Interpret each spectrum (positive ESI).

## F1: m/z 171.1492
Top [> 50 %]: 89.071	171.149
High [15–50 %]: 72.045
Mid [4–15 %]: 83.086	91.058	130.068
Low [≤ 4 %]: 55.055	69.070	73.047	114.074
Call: C9H19N2O+; most likely C9H18N2O as [M+H]+. No structure assigned. Confidence 0.89. tR 924 s.
Ranked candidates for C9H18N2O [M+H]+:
  15% 3-Cyclohexyl-1,1-dimethylurea, CN(C)C(=O)NC1CCCCC1
  85% other
Peak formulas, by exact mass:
  m/z 72.045 C3H6NO+ (loss of C6H13N)
  m/z 83.086 C6H11+ (loss of C3H8N2O)
  m/z 89.071 C3H9N2O+ (loss of C6H10)
  m/z 171.149 C9H19N2O+ precursor

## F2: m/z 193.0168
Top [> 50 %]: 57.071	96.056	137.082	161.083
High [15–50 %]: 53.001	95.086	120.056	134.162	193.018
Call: No formula scored well. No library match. tR 924 s.

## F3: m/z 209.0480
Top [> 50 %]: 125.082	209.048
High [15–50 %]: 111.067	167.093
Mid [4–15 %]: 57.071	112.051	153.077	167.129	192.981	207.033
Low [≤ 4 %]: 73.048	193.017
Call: Fragments with one fitting formula: 111.067 C4H7N4+. No formula scored well. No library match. tR 924 s.

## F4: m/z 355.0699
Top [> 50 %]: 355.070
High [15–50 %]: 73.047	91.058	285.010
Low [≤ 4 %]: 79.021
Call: Likely siloxane background ion. Confidence 0.95. tR 924 s.

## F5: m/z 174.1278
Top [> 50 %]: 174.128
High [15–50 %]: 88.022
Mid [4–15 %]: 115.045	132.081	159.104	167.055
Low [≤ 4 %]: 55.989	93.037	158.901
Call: The ion is C12H16N+. This scan alone may not settle the call. tR 925 s.

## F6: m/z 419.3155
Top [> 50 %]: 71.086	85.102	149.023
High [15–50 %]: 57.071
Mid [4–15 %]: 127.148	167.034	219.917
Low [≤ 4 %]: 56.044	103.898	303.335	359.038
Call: C26H43O4+; most likely C26H42O4 as [M+H]+. No structure assigned. Class: Benzene and substituted derivatives. Confidence 0.97. tR 925 s.
Ranked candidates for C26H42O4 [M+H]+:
  30% Diisononyl phthalate, CC(C)CCCCCCOC(=O)c1ccccc1C(=O)OCCCCCCC(C)C
  5% Bis(3,5,5-trimethylhexyl) phthalate, CC(CCOC(=O)c1ccccc1C(=O)OCCC(C)CC(C)(C)C)CC(C)(C)C
  3% bis(2,4-dimethylheptyl) benzene-1,2-dicarboxylate, CCCC(C)CC(C)COC(=O)c1ccccc1C(=O)OCC(C)CC(C)CCC
  62% other
Peak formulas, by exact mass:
  m/z 57.071 C4H9+
  m/z 71.086 C5H11+
  m/z 85.102 C6H13+
  m/z 127.148 C9H19+
  m/z 149.023 C8H5O3+
  m/z 167.034 C8H7O4+

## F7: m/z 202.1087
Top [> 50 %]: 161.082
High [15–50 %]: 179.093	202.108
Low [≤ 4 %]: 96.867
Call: Best ion formula, uncertain: C10H12N5+. Confidence 0.89. tR 926 s.
Peak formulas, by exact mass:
  m/z 161.082 C8H9N4+ (loss of C2H3N)
  m/z 202.108 C10H12N5+ precursor

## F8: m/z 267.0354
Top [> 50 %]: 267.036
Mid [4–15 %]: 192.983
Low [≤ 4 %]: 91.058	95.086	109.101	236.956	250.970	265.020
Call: Likely metal adduct ion. This scan alone may not settle the call. Confidence 0.95. tR 926 s.

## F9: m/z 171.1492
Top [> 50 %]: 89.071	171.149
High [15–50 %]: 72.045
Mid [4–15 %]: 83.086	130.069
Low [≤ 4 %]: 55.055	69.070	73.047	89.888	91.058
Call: C9H19N2O+; most likely C9H18N2O as [M+H]+. No structure assigned. Confidence 0.89. tR 929 s.
Ranked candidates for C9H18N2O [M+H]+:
  15% 3-Cyclohexyl-1,1-dimethylurea, CN(C)C(=O)NC1CCCCC1
  85% other
Peak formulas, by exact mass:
  m/z 72.045 C3H6NO+ (loss of C6H13N)
  m/z 83.086 C6H11+ (loss of C3H8N2O)
  m/z 89.071 C3H9N2O+ (loss of C6H10)
  m/z 171.149 C9H19N2O+ precursor

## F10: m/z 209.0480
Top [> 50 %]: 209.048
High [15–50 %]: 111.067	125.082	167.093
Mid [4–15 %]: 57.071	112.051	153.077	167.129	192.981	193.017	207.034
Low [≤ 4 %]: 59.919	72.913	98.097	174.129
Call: Fragments with one fitting formula: 111.067 C4H7N4+. No formula scored well. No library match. tR 929 s.

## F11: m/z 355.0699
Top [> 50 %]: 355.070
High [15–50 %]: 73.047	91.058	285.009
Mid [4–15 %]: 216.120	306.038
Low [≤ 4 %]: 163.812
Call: Likely siloxane background ion. Confidence 0.95. tR 930 s.

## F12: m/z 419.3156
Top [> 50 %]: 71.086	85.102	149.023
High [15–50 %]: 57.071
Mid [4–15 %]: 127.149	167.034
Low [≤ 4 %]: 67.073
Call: C26H43O4+; most likely C26H42O4 as [M+H]+. No structure assigned. Class: Benzene and substituted derivatives. Confidence 0.97. tR 931 s.
Ranked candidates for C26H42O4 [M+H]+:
  30% Diisononyl phthalate, CC(C)CCCCCCOC(=O)c1ccccc1C(=O)OCCCCCCC(C)C
  5% Bis(3,5,5-trimethylhexyl) phthalate, CC(CCOC(=O)c1ccccc1C(=O)OCCC(C)CC(C)(C)C)CC(C)(C)C
  3% bis(2,4-dimethylheptyl) benzene-1,2-dicarboxylate, CCCC(C)CC(C)COC(=O)c1ccccc1C(=O)OCC(C)CC(C)CCC
  62% other
Peak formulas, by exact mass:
  m/z 57.071 C4H9+
  m/z 71.086 C5H11+
  m/z 85.102 C6H13+
  m/z 127.149 C9H19+
  m/z 149.023 C8H5O3+
  m/z 167.034 C8H7O4+

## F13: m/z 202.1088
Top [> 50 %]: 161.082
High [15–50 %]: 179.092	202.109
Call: Best ion formula, uncertain: C10H12N5+. Confidence 0.66. tR 931 s.
Peak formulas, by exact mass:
  m/z 161.082 C8H9N4+ (loss of C2H3N)
  m/z 202.109 C10H12N5+ precursor

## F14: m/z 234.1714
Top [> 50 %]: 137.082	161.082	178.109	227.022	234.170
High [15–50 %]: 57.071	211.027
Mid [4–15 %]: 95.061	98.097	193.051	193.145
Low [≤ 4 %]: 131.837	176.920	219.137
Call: C12H20N5+; most likely C12H19N5 as [M+H]+. No structure assigned. Confidence 0.74. tR 933 s.
Peak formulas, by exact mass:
  m/z 57.071 C4H9+
  m/z 95.061 C5H7N2+
  m/z 98.097 C6H12N+
  m/z 137.082 C6H9N4+ (loss of C6H11N)
  m/z 161.082 C8H9N4+ (loss of C4H11N)
  m/z 178.109 C8H12N5+ (loss of C4H8)
  m/z 193.145 C10H17N4+ (loss of C2H3N)
  m/z 234.170 C12H20N5+ precursor

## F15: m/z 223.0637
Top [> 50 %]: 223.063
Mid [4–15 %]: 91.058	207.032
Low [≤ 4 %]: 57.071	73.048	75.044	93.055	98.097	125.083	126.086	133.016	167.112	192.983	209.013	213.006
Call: Likely siloxane background ion. Confidence 0.95. tR 933 s.

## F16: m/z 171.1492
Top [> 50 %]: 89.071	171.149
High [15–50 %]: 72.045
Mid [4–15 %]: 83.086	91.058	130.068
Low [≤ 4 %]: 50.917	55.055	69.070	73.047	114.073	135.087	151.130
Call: C9H19N2O+; most likely C9H18N2O as [M+H]+. No structure assigned. Confidence 0.89. tR 934 s.
Ranked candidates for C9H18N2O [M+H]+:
  15% 3-Cyclohexyl-1,1-dimethylurea, CN(C)C(=O)NC1CCCCC1
  85% other
Peak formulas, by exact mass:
  m/z 72.045 C3H6NO+ (loss of C6H13N)
  m/z 83.086 C6H11+ (loss of C3H8N2O)
  m/z 89.071 C3H9N2O+ (loss of C6H10)
  m/z 171.149 C9H19N2O+ precursor

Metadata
MS platform: Q Exactive HF
Preparation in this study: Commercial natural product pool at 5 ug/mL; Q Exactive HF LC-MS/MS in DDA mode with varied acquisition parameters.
Sample: method: DDA, NCE 20; material: commercial natural products pool; dose: 5 ug/mL
Dataset: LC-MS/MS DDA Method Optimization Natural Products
